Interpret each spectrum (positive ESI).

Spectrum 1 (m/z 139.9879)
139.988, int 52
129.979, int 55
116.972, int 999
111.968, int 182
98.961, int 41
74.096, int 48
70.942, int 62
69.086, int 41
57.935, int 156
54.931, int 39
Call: Reads as inorganic or metal-containing ion. Estimated probability 0.80. It comes off at 588 s.

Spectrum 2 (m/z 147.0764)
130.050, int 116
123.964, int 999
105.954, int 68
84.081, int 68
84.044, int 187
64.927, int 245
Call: The ion is C5H11N2O3+. Much of the strong signal is not assigned to this ion. It comes off at 587 s.

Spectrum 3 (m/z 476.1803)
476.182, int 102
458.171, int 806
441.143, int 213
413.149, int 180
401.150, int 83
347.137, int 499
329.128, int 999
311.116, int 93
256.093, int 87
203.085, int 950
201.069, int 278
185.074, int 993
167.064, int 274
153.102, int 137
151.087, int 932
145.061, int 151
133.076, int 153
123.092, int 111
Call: Candidate ion formulas, none certain: C18H30N5O8S+ 0.31. Mass differences fit H2O to 458.171, H2O + NH3 to 441.143, C5H7NO3 to 347.137. Small ions: 153.102 C8H13N2O+, 151.087 C8H11N2O+, 145.061 C5H9N2O3+, 133.076 C8H9N2+, 123.092 C7H11N2+. It comes off at 587 s.

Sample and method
Source: Komagataella phaffii
Acquired on: Q Exactive HF
Preparation in this study: HILIC separation on ACQUITY UPLC BEH Amide column (2.1 x 150 mm, 1.7 um), 10 mM ammonium formate with 0.125% formic acid, water/acetonitrile gradient; Q Exactive HF data-dependent MS/MS, positive mode.
Method: HILIC BEH Amide, positive mode, Q Exactive HF, ddMS2
Study: Komagataella phaffii metabolites BEH Amide 10mM HCOONH4 17min
